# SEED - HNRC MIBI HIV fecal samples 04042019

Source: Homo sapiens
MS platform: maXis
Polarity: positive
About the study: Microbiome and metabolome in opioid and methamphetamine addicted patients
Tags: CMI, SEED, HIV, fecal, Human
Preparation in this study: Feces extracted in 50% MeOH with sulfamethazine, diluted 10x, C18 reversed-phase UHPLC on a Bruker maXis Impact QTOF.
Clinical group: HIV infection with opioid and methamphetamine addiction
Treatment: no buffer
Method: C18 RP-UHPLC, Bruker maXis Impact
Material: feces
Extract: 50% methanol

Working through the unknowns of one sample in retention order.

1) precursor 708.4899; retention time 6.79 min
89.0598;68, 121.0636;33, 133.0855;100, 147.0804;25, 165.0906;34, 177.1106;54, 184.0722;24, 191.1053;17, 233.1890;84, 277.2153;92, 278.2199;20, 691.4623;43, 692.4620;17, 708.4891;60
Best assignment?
Ion C36H70NO12+, likely [M+NH4]+ of C36H66O12; structure open. Confidence 0.85.
Assigned peaks: 89.0598: C4H9O2+; 121.0636: C8H9O+; 133.0855: C6H13O3+; 147.0804: C10H11O+; 165.0906: C10H13O2+; 177.1106: C8H17O4+; 184.0722: C9H12O4+•; 191.1053: C12H15O2+; 233.1890: C16H25O+; 277.2153: C18H29O2+; 691.4623: C36H67O12+; 708.4891: C36H70NO12+ precursor
Chance of each structure for C36H66O12 [M+NH4]+: Octoxynol-11, CC(C)(C)CC(C)(C)c1ccc(OCCOCCOCCOCCOCCOCCOCCOCCOCCOCCOCCO)cc1, p=44%; CCCCCCCCc1ccc(OCCOCCOCCOCCOCCOCCOCCOCCOCCOCCOCCO)cc1, p=20%; none of these, p=36%

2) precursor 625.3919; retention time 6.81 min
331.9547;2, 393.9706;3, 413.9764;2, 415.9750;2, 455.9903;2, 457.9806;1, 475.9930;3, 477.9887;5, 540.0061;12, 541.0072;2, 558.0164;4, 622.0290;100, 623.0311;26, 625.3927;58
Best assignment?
Ion formula C32H58NaO10+; adduct and structure open. Another ion of the same compound would help confirm this. Some main peaks are unassigned, so the spectrum may be mixed.

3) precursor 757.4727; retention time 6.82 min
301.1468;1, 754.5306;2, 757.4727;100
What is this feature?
Ion formula C38H70NaO13+; adduct and structure open. Another ion of the same compound would help confirm this.

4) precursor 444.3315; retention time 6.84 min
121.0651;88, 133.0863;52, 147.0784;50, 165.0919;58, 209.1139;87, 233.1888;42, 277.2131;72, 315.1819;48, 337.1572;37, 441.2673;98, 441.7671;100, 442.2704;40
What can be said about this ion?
Ion formula probably C24H46NO6+. Some main peaks are unassigned, so the spectrum may be mixed.

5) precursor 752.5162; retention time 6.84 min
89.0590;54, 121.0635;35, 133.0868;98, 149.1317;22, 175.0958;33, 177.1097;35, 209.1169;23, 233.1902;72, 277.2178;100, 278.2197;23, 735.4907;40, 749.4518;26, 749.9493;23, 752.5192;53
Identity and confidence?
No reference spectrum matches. No formula scored well. Precursor loses NH3 to 735.4907. By mass alone: 149.1317 C11H17+, 89.0590 C4H9O2+. Often a marker: 89.0590 (polyethylene glycol unit); isomers are possible.

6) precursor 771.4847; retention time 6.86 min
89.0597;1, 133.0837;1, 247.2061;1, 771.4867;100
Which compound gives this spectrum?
Ion C39H72NaO13+, likely [M+Na]+ of C39H72O13; structure open. Another ion of the same compound would help confirm this. Confidence 0.77.
Assigned peaks: 89.0597: C4H9O2+; 247.2061: C17H27O+; 771.4867: C39H72NaO13+ precursor

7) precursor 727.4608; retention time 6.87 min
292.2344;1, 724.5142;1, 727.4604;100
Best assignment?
Ion formula probably C37H68NaO12+. Another ion of the same compound would help confirm this.

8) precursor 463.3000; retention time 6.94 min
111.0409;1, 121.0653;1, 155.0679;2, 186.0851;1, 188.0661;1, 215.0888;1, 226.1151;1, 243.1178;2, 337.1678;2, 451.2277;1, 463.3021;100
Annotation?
Ion formula probably C25H44NaO6+. A better scan would help confirm this. Confidence 0.50.
Assigned peaks: 111.0409: C4H8NaO2+; 121.0653: C8H9O+; 155.0679: C6H12NaO3+; 215.0888: C8H16NaO5+; 243.1178: C10H20NaO5+; 463.3021: C25H44NaO6+ precursor

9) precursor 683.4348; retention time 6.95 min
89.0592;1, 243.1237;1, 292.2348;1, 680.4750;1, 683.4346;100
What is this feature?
Ion formula probably C35H64NaO11+. Another ion of the same compound would help confirm this.

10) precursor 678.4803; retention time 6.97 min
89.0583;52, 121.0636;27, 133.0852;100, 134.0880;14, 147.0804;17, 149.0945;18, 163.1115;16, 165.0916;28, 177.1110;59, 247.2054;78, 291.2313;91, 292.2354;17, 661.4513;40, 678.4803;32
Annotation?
[M+NH4]+ of C35H64O11; a weak lead is CCCCCCCCCc1ccc(OCCOCCOCCOCCOCCOCCOCCOCCOCCOCCO)cc1 or something close to it. Confidence 0.51.
Assigned peaks: 89.0583: C4H9O2+; 121.0636: C8H9O+; 133.0852: C6H13O3+; 147.0804: C10H11O+; 149.0945: C10H13O+; 163.1115: C11H15O+; 177.1110: C8H17O4+; 247.2054: C17H27O+; 291.2313: C19H31O2+; 661.4513: C35H65O11+; 678.4803: C35H68NO11+ precursor
Chance of each structure for C35H64O11 [M+NH4]+: CCCCCCCCCc1ccc(OCCOCCOCCOCCOCCOCCOCCOCCOCCOCCO)cc1, p=27%; CCCCCCC(C)(C)c1ccc(OCCOCCOCCOCCOCCOCCOCCOCCOCCOCCO)cc1, p=16%; CC(C)CC(C)CC(C)c1ccc(OCCOCCOCCOCCOCCOCCOCCOCCOCCOCCO)cc1, p=4%; none of these, p=53%

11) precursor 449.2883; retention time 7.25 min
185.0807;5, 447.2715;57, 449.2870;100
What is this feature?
Ion formula probably C24H42NaO6+. Another ion of the same compound would help confirm this.

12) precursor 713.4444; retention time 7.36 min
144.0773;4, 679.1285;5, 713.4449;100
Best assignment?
Ion formula probably C36H66NaO12+. Another ion of the same compound would help confirm this.

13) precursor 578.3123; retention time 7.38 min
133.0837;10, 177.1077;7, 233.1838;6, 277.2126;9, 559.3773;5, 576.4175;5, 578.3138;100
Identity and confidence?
Ion formula probably C29H49NNaO7S+. Another ion of the same compound would help confirm this.

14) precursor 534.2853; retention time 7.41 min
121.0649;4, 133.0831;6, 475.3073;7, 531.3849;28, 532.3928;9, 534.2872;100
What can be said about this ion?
Ion formula probably C27H45NNaO6S+. A better scan would help confirm this.

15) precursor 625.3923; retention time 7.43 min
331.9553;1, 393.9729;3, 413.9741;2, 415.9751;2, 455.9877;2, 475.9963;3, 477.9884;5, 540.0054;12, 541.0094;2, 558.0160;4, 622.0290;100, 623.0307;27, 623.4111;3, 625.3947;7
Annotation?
Ion formula probably C32H58NaO10+. Another ion of the same compound would help confirm this. Some main peaks are unassigned, so the spectrum may be mixed.

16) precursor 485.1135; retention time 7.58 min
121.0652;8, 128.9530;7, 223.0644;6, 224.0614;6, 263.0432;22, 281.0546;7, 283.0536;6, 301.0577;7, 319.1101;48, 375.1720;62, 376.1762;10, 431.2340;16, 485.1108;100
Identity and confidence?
Ion formula probably C23H21F3N2NaO3S+. Another ion of the same compound would help confirm this.

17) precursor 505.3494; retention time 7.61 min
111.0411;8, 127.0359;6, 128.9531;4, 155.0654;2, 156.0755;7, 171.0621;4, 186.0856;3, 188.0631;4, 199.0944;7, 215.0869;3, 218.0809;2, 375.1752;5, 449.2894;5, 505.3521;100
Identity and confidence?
Ion C28H50NaO6+, likely [M+Na]+ of C28H50O6; structure open. Confidence 0.72.
Assigned peaks: 111.0411: C4H8NaO2+; 127.0359: C4H8NaO3+; 171.0621: C6H12NaO4+; 215.0869: C8H16NaO5+; 505.3521: C28H50NaO6+ precursor

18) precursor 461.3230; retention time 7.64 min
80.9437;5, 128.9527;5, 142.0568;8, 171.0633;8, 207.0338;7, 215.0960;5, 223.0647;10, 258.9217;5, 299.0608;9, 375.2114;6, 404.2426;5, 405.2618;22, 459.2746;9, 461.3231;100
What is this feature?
Ion formula C26H46NaO5+; adduct and structure open. A better scan would help confirm this.

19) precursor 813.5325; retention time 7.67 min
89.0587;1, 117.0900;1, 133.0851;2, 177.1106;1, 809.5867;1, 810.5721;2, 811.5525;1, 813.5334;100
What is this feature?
Ion C42H78NaO13+, likely [M+Na]+ of C42H78O13; structure open. Another ion of the same compound would help confirm this. Confidence 0.73.
Assigned peaks: 89.0587: C4H9O2+; 117.0900: C6H13O2+; 133.0851: C6H13O3+; 177.1106: C8H17O4+; 813.5334: C42H78NaO13+ precursor

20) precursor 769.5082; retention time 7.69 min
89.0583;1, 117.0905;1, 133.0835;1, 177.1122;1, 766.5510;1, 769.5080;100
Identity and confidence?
Ion formula probably C40H74NaO12+. Another ion of the same compound would help confirm this.

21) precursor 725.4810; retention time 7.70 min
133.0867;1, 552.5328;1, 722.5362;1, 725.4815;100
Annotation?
Ion formula C38H70NaO11+; adduct and structure open. Another ion of the same compound would help confirm this.

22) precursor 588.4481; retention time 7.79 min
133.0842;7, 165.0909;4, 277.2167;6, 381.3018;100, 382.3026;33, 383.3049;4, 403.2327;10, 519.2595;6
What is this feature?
Ion formula C32H62NO8+; adduct and structure open. A better scan would help confirm this.

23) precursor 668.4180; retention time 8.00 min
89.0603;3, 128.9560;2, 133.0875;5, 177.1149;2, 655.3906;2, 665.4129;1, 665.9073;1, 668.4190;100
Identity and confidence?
Ion formula probably C36H62NO8S+. A better scan would help confirm this. Confidence 0.70.

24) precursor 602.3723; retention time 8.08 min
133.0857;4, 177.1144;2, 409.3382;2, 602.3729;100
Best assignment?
Ion formula probably C27H56NO13+. Confidence 0.82.
Assigned peaks: 133.0857: C6H13O3+; 177.1144: C11H15NO+•; 602.3729: C27H56NO13+ precursor

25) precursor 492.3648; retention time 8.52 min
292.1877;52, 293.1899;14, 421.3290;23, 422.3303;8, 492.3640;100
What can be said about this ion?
Ion C27H51NNaO5+, likely [M+Na]+ of C27H51NO5; structure open. Confidence 0.79.
Assigned peaks: 292.1877: C15H27NNaO3+; 492.3640: C27H51NNaO5+ precursor

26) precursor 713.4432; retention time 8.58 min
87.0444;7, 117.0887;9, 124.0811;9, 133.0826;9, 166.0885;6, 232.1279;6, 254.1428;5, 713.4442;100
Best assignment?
Ion formula probably C36H66NaO12+. Another ion of the same compound would help confirm this.

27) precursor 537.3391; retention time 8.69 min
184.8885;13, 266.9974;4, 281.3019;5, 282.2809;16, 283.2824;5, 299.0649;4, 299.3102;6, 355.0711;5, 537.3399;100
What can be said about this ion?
Ion formula probably C28H50NaO8+. Another ion of the same compound would help confirm this.

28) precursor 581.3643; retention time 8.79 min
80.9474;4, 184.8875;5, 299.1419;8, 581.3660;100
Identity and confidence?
Ion formula probably C40H45N4+. A better scan would help confirm this.

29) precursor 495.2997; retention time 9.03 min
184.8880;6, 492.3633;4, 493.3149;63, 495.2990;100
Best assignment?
Ion formula C29H45NaO3P+; adduct and structure open. Another ion of the same compound would help confirm this.
